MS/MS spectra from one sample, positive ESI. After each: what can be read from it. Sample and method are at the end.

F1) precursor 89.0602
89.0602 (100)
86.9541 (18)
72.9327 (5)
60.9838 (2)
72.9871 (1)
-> Ion formula probably C4H9O2+. It comes off at 879 s.

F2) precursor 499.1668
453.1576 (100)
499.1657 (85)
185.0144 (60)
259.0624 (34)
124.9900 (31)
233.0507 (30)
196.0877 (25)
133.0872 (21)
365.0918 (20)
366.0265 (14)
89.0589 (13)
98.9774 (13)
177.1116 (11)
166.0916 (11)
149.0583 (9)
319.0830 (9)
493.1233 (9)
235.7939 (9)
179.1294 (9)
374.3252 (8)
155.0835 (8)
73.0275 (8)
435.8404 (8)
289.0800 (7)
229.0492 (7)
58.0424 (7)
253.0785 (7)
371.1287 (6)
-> No annotation. It comes off at 866 s.

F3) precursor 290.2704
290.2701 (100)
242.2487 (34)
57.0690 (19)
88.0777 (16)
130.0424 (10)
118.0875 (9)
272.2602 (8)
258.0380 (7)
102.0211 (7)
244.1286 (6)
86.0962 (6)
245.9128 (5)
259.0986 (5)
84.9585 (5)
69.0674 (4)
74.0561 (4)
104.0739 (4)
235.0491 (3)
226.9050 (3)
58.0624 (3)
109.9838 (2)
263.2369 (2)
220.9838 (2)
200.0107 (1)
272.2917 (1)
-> Ion formula probably C16H36NO3+. It comes off at 869 s.

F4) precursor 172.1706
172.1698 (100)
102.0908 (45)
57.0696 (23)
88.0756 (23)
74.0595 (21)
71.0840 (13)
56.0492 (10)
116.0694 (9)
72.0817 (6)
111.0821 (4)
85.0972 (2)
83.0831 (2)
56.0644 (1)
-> Likely Decanamide, CCCCCCCCCC(N)=O (C10H21NO, [M+H]+). Likely class: Fatty Acyls. It comes off at 864 s.
Ranked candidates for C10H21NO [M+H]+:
- Decanamide, CCCCCCCCCC(N)=O 0.71
- other 0.29
Fragment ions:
- 172.1698 precursor
- 102.0908 C5H12NO+ (piece *CCCCC(N)=O)
- 88.0756 C4H10NO+ (piece *CCCC(N)=O)
- 74.0595 C3H8NO+
- 72.0817 C4H10N+
- 57.0696 C4H9+ (piece *CCCC)
- 56.0492 C3H6N+

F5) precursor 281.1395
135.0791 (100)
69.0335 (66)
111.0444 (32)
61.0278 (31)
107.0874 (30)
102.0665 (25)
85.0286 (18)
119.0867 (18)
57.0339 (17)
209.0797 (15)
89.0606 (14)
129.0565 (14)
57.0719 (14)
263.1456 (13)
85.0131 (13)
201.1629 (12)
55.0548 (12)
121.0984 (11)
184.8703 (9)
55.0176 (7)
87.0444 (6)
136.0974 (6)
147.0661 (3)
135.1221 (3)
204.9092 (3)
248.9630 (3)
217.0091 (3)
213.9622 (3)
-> Likely formula C15H20O5 ([M+H]+, ion C15H21O5+). It comes off at 867 s.

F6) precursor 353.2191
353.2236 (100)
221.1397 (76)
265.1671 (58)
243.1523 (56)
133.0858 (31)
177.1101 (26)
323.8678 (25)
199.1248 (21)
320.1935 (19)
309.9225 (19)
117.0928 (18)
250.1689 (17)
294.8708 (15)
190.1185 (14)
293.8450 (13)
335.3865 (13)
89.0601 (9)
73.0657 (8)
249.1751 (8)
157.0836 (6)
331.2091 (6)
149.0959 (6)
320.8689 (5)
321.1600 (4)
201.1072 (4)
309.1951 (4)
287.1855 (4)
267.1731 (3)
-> Unknown. It comes off at 883 s.

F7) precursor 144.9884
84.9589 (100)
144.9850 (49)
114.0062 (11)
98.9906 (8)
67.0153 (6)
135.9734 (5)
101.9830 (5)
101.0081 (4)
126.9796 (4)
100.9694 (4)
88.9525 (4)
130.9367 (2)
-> Reads as inorganic or metal-containing ion. It comes off at 860 s.

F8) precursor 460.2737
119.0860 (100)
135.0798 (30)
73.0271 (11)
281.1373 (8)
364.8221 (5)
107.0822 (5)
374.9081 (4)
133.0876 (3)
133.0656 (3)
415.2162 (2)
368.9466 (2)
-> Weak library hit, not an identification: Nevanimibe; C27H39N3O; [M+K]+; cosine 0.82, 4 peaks. It comes off at 864 s.

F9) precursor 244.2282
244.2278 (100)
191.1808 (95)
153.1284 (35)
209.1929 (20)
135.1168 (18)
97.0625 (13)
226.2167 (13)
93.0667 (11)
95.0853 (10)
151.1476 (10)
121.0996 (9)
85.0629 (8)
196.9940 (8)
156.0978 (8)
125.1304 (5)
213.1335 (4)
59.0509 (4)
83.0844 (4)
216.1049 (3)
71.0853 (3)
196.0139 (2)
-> Ion formula probably C14H30NO2+. This ion alone may not settle the call. It comes off at 895 s.
Fragment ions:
- 244.2278 precursor
- 226.2167 C14H28NO+
- 191.1808 C14H23+
- 151.1476 C11H19+
- 95.0853 C7H11+

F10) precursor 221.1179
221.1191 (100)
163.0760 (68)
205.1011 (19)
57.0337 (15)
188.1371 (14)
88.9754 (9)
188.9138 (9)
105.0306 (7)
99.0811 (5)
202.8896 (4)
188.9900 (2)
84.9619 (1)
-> Ion formula probably C13H17O3+. It comes off at 846 s.
Fragment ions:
- 221.1191 precursor
- 163.0760 C10H11O2+
- 99.0811 C6H11O+
- 57.0337 C3H5O+

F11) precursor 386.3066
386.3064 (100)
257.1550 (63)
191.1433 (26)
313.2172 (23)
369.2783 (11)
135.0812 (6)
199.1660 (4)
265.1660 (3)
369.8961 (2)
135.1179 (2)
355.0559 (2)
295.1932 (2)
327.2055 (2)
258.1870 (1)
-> [M+NH4]+ of C25H36O2; a weak lead is 2,2'-Methylenebis(6-tert-butyl-4-ethylphenol), CCc1cc(Cc2cc(CC)cc(C(C)(C)C)c2O)c(O)c(C(C)(C)C)c1 or something close to it. Likely class: Benzene and substituted derivatives. It comes off at 896 s.
Ranked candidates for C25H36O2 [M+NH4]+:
- 2,2'-Methylenebis(6-tert-butyl-4-ethylphenol), CCc1cc(Cc2cc(CC)cc(C(C)(C)C)c2O)c(O)c(C(C)(C)C)c1 0.49
- Cc1cc(C(C)(C)C)c(O)c(C)c1Cc1c(C)cc(C(C)(C)C)c(O)c1C 0.17
- other 0.34
Fragment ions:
- 386.3064 precursor
- 369.2783 C25H37O2+
- 313.2172 C21H29O2+
- 257.1550 C17H21O2+
- 191.1433 C13H19O+
- 135.0812 C9H11O+

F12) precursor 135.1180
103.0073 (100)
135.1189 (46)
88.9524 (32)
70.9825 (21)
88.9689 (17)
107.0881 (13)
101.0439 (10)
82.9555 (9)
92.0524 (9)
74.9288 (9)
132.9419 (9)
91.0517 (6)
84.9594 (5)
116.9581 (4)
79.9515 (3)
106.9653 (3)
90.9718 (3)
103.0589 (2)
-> Ion formula probably C10H15+. Much of the strong signal is not assigned to this ion. It comes off at 897 s.

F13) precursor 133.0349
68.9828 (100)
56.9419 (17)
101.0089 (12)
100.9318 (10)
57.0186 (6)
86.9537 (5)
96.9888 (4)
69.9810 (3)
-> Reads as magnesium adduct ion (MgC3H9O4+). It comes off at 873 s.

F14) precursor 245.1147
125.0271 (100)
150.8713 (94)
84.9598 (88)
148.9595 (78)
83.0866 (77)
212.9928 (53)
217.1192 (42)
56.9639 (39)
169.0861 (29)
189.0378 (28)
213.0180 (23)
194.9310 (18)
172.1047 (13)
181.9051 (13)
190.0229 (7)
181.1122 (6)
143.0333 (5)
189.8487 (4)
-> Neutral losses: CO to 217.1192. It comes off at 904 s.

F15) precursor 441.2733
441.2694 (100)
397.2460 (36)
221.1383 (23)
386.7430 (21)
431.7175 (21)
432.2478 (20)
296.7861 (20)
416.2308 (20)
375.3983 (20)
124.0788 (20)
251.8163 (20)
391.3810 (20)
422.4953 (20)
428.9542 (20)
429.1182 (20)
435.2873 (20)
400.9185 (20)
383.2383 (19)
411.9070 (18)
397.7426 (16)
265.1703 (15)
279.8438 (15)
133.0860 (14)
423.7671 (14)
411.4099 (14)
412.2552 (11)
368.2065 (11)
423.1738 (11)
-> Ion formula probably C20H41O10+. This scan alone may not settle the call. Much of the strong signal is not assigned to this ion. It comes off at 881 s.

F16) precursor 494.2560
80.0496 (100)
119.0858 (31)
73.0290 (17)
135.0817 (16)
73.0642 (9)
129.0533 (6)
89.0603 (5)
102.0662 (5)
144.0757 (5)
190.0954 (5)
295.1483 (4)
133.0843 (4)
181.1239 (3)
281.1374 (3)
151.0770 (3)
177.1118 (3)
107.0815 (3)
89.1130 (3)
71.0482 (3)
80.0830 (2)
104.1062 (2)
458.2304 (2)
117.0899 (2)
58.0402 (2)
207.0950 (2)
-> No annotation. It comes off at 866 s.

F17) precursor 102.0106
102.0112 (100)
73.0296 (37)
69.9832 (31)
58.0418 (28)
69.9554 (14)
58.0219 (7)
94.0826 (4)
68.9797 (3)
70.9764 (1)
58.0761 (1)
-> Neutral losses: CH4O to 69.9832. It comes off at 876 s.

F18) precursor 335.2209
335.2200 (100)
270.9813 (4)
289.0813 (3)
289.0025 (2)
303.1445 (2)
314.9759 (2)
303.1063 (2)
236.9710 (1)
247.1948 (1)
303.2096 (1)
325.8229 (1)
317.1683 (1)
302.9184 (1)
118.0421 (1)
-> Ion formula probably C18H32NaO4+. This scan alone may not settle the call. It comes off at 857 s.

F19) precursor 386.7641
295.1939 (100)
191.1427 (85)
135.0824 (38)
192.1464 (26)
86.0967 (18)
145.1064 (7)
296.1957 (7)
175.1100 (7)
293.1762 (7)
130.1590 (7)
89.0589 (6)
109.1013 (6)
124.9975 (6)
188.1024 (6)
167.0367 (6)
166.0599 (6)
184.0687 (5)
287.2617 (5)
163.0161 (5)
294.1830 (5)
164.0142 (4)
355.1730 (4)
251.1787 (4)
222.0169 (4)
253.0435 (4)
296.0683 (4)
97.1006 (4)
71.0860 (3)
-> No confident match or formula. It comes off at 873 s.

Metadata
Sample origin: Mus musculus
MS platform: 6545 Q-TOF LC/MS
This injection: extract: chloroform-methanol-water (1:3:1); health: ARDS model; material: bronchoalveolar lavage fluid; treatment: LPS ARDS plus IL10 engineered EVs; latitude and longitude as deposited: 40.00 N, 83.02 W
Dataset: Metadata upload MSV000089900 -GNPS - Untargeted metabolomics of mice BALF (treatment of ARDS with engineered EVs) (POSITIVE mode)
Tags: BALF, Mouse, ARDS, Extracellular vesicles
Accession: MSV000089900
